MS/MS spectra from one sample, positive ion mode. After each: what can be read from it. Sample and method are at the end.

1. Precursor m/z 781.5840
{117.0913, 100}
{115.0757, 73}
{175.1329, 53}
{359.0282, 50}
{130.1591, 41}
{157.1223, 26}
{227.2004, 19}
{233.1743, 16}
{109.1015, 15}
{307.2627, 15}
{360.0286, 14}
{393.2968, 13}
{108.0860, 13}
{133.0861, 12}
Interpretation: Small ions: 130.1591 C8H20N+, 117.0913 C6H13O2+, 115.0757 C6H11O2+, 109.1015 C8H13+. No formula scored well. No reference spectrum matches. Retention time: 2982 s.

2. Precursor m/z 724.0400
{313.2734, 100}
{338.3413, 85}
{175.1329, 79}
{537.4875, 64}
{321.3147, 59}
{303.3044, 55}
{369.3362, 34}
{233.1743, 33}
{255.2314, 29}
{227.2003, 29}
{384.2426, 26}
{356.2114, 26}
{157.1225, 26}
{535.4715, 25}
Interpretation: No formula scored well. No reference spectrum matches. Retention time: 2987 s.

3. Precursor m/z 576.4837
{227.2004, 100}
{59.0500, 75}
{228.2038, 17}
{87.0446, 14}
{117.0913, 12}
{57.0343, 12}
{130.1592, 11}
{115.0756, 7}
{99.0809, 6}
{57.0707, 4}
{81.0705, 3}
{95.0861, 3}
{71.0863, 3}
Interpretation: Small ions: 130.1592 C8H20N+, 117.0913 C6H13O2+, 115.0756 C6H11O2+, 99.0809 C6H11O+, 87.0446 C4H7O2+, 59.0500 C3H7O+, 57.0343 C3H5O+. No formula scored well. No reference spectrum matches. Retention time: 2998 s.

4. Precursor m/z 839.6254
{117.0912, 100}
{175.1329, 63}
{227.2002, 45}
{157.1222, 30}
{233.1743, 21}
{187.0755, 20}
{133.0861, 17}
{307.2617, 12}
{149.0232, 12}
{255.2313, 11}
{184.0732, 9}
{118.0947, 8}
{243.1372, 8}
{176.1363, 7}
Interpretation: Small ions: 117.0912 C6H13O2+. No formula scored well. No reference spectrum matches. Retention time: 3000 s.

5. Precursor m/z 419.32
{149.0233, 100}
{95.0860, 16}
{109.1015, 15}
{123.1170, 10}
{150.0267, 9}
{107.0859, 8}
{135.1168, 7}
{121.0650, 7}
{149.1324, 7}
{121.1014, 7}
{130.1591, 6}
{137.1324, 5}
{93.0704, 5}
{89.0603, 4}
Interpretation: Small ions: 149.1324 C11H17+, 137.1324 C10H17+, 135.1168 C10H15+, 130.1591 C8H20N+, 123.1170 C9H15+, 121.1014 C9H13+, 109.1015 C8H13+, 107.0859 C8H11+, 95.0860 C7H11+. No formula scored well. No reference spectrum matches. Retention time: 3004 s.

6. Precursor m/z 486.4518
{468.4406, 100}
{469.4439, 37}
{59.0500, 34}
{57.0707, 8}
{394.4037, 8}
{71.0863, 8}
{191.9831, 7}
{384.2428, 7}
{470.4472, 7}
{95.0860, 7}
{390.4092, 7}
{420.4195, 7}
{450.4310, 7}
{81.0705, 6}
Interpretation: Small ions: 95.0860 C7H11+, 81.0705 C6H9+, 71.0863 C5H11+, 59.0500 C3H7O+, 57.0707 C4H9+. No formula scored well. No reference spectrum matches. Retention time: 2998 s.

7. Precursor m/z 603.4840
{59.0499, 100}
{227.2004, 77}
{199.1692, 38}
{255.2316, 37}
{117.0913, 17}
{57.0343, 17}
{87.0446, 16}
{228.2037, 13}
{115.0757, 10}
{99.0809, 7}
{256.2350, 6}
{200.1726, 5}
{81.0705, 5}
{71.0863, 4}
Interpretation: Small ions: 117.0913 C6H13O2+, 115.0757 C6H11O2+, 99.0809 C6H11O+, 87.0446 C4H7O2+, 59.0499 C3H7O+, 57.0343 C3H5O+. No formula scored well. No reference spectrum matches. Retention time: 2977 s.

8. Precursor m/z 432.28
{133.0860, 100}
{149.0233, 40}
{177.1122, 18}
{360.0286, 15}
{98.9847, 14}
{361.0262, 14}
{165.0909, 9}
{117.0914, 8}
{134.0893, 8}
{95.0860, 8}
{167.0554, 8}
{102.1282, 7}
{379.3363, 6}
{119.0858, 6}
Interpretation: Small ions: 119.0858 C9H11+, 117.0914 C6H13O2+, 102.1282 C6H16N+, 95.0860 C7H11+. No formula scored well. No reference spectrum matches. Retention time: 2986 s.

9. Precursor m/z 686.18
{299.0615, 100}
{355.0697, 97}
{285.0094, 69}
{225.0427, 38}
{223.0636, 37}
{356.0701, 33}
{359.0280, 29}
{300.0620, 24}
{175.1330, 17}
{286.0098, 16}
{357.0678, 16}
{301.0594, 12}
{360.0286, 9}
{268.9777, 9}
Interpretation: Reads as siloxane background ion. Confidence 0.95. Retention time: 2992 s.

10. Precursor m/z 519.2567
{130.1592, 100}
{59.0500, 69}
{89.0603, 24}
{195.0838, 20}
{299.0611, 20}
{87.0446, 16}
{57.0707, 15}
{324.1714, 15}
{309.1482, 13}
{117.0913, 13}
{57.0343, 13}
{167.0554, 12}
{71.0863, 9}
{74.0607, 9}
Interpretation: Small ions: 130.1592 C8H20N+, 117.0913 C6H13O2+, 89.0603 C4H9O2+, 87.0446 C4H7O2+, 74.0607 C3H8NO+, 71.0863 C5H11+, 59.0500 C3H7O+, 57.0707 C4H9+, 57.0343 C3H5O+. No formula scored well. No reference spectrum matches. Retention time: 3003 s.

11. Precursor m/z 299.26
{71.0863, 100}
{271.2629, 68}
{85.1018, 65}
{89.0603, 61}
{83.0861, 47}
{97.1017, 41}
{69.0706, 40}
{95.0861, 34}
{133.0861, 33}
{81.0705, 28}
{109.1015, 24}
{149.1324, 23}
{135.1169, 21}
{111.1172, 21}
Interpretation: Small ions: 111.1172 C8H15+, 109.1015 C8H13+, 97.1017 C7H13+, 95.0861 C7H11+, 89.0603 C4H9O2+, 85.1018 C6H13+, 83.0861 C6H11+, 81.0705 C6H9+, 71.0863 C5H11+, 69.0706 C5H9+. No formula scored well. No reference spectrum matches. Retention time: 2980 s.

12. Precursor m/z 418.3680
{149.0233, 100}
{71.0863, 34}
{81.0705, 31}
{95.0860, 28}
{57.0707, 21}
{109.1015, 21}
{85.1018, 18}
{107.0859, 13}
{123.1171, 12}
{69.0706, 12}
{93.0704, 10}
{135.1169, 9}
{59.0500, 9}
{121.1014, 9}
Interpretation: Small ions: 135.1169 C10H15+, 123.1171 C9H15+, 121.1014 C9H13+, 109.1015 C8H13+, 107.0859 C8H11+, 95.0860 C7H11+, 93.0704 C7H9+, 85.1018 C6H13+, 81.0705 C6H9+, 71.0863 C5H11+, 69.0706 C5H9+, 59.0500 C3H7O+, 57.0707 C4H9+. No formula scored well. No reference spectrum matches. Retention time: 2983 s.

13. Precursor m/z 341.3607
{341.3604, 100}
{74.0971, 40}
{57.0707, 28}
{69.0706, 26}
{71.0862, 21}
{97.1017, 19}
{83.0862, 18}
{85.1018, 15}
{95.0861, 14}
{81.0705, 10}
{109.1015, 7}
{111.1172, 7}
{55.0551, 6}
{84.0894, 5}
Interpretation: Small ions: 111.1172 C8H15+, 109.1015 C8H13+, 97.1017 C7H13+, 95.0861 C7H11+, 85.1018 C6H13+, 83.0862 C6H11+, 81.0705 C6H9+, 74.0971 C4H12N+, 71.0862 C5H11+, 69.0706 C5H9+, 57.0707 C4H9+, 55.0551 C4H7+. No formula scored well. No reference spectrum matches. Retention time: 2985 s.

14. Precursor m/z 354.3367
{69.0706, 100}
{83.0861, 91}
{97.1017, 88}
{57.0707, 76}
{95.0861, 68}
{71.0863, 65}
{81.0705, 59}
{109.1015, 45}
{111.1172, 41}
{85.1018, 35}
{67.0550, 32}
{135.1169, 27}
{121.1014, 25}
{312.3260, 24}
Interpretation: Small ions: 135.1169 C10H15+, 121.1014 C9H13+, 111.1172 C8H15+, 109.1015 C8H13+, 97.1017 C7H13+, 95.0861 C7H11+, 85.1018 C6H13+, 83.0861 C6H11+, 81.0705 C6H9+, 71.0863 C5H11+, 69.0706 C5H9+, 67.0550 C5H7+, 57.0707 C4H9+. No formula scored well. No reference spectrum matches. Retention time: 2974 s.

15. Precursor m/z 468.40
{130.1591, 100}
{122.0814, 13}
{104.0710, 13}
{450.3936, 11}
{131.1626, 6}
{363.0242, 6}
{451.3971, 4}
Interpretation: Small ions: 130.1591 C8H20N+, 122.0814 C4H12NO3+, 104.0710 C4H10NO2+. No formula scored well. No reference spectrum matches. Retention time: 3001 s.

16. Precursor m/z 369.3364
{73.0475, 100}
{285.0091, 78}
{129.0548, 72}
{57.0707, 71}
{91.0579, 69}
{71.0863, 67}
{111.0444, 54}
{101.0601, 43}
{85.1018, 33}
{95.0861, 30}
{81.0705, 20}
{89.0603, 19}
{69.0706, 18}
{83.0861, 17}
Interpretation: Small ions: 111.0444 C6H7O2+, 101.0601 C5H9O2+, 95.0861 C7H11+, 89.0603 C4H9O2+, 85.1018 C6H13+, 83.0861 C6H11+, 81.0705 C6H9+, 71.0863 C5H11+, 69.0706 C5H9+, 57.0707 C4H9+. No formula scored well. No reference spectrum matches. Retention time: 2983 s.

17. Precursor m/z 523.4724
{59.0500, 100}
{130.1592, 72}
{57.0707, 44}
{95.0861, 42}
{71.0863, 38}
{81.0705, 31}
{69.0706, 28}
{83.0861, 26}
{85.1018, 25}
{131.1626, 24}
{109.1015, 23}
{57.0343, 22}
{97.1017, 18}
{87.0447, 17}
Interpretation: Small ions: 130.1592 C8H20N+, 109.1015 C8H13+, 97.1017 C7H13+, 95.0861 C7H11+, 87.0447 C4H7O2+, 85.1018 C6H13+, 83.0861 C6H11+, 81.0705 C6H9+, 71.0863 C5H11+, 69.0706 C5H9+, 59.0500 C3H7O+, 57.0707 C4H9+, 57.0343 C3H5O+. No formula scored well. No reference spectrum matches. Retention time: 2986 s.

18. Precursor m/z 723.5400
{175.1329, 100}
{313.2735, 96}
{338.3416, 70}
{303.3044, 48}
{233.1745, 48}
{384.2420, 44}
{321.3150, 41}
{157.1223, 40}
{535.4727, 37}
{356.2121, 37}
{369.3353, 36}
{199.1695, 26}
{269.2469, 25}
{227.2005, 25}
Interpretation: No formula scored well. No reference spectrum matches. Retention time: 2990 s.

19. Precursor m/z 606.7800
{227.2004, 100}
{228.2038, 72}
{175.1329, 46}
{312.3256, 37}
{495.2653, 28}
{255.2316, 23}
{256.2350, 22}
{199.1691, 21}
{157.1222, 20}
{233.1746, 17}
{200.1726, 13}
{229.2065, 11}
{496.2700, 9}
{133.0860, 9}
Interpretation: No formula scored well. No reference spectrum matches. Retention time: 2974 s.

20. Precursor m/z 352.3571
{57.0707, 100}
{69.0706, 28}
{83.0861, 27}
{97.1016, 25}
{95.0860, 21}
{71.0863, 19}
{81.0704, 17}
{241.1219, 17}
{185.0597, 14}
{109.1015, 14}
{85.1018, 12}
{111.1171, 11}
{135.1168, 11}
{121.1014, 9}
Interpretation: Small ions: 135.1168 C10H15+, 121.1014 C9H13+, 111.1171 C8H15+, 109.1015 C8H13+, 97.1016 C7H13+, 95.0860 C7H11+, 85.1018 C6H13+, 83.0861 C6H11+, 81.0704 C6H9+, 71.0863 C5H11+, 69.0706 C5H9+, 57.0707 C4H9+. No formula scored well. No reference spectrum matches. Retention time: 2997 s.

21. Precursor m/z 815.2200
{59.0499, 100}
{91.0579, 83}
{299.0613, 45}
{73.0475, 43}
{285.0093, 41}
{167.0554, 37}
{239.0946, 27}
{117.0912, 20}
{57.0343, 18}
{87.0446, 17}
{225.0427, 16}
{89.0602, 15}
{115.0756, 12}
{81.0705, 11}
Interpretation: Small ions: 117.0912 C6H13O2+, 115.0756 C6H11O2+, 89.0602 C4H9O2+, 87.0446 C4H7O2+, 81.0705 C6H9+, 59.0499 C3H7O+, 57.0343 C3H5O+. No formula scored well. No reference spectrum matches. Retention time: 2984 s.

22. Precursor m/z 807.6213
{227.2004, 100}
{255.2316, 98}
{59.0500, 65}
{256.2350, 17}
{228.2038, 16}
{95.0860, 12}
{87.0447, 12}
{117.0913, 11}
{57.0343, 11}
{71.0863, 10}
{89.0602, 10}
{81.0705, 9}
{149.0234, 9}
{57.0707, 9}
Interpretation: Small ions: 117.0913 C6H13O2+, 95.0860 C7H11+, 89.0602 C4H9O2+, 87.0447 C4H7O2+, 81.0705 C6H9+, 71.0863 C5H11+, 59.0500 C3H7O+, 57.0707 C4H9+, 57.0343 C3H5O+. No formula scored well. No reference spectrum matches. Retention time: 2988 s.

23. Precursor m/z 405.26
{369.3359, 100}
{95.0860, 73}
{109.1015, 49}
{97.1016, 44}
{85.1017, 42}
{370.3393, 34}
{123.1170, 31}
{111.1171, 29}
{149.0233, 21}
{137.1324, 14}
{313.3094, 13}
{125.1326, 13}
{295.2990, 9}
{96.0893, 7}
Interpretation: Small ions: 137.1324 C10H17+, 125.1326 C9H17+, 123.1170 C9H15+, 111.1171 C8H15+, 109.1015 C8H13+, 97.1016 C7H13+, 95.0860 C7H11+, 85.1017 C6H13+. No formula scored well. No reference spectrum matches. Retention time: 2979 s.

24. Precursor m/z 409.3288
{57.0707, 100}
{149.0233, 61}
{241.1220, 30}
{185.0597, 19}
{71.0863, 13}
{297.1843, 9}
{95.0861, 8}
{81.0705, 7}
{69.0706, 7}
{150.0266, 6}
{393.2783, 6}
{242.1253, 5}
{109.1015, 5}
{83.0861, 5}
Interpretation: Small ions: 109.1015 C8H13+, 95.0861 C7H11+, 81.0705 C6H9+, 71.0863 C5H11+, 69.0706 C5H9+, 57.0707 C4H9+. No formula scored well. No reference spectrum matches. Retention time: 2989 s.

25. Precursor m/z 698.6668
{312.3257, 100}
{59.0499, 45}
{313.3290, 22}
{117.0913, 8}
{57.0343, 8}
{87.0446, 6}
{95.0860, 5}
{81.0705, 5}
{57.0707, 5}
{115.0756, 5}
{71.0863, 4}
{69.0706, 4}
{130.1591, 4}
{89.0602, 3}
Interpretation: Small ions: 117.0913 C6H13O2+, 95.0860 C7H11+, 87.0446 C4H7O2+, 81.0705 C6H9+, 59.0499 C3H7O+, 57.0343 C3H5O+. No formula scored well. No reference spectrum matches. Retention time: 2981 s.

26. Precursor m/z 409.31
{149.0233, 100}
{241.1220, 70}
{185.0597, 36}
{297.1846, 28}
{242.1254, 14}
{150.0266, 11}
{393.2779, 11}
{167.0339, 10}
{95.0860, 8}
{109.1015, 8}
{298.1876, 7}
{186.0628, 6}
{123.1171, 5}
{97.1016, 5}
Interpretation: Small ions: 123.1171 C9H15+, 109.1015 C8H13+, 97.1016 C7H13+, 95.0860 C7H11+. No formula scored well. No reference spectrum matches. Retention time: 2989 s.

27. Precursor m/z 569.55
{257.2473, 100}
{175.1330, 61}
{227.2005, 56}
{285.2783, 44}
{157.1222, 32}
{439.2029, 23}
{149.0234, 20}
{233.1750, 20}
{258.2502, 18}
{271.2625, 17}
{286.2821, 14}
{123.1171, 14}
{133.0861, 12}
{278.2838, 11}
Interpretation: Small ions: 123.1171 C9H15+. No formula scored well. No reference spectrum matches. Retention time: 2976 s.

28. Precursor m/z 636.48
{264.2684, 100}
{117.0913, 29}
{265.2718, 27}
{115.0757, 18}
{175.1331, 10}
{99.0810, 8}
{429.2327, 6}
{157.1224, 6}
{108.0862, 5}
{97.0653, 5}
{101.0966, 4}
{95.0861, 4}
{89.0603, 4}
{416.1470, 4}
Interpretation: Small ions: 117.0913 C6H13O2+, 115.0757 C6H11O2+, 99.0810 C6H11O+, 97.0653 C6H9O+. No formula scored well. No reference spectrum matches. Retention time: 2993 s.

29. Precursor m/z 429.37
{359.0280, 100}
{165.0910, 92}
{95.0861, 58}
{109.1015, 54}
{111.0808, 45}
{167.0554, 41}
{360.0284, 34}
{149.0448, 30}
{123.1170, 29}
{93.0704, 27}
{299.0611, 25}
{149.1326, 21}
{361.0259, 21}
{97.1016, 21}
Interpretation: Small ions: 149.1326 C11H17+, 123.1170 C9H15+, 111.0808 C7H11O+, 109.1015 C8H13+, 97.1016 C7H13+, 95.0861 C7H11+, 93.0704 C7H9+. No formula scored well. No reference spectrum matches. Retention time: 2987 s.

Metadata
Source: Theonella swinhoei
MS platform: Q Exactive
Preparation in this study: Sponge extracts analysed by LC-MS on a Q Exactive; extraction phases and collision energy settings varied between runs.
Data set: Theonella swinhoei (white chemotype)
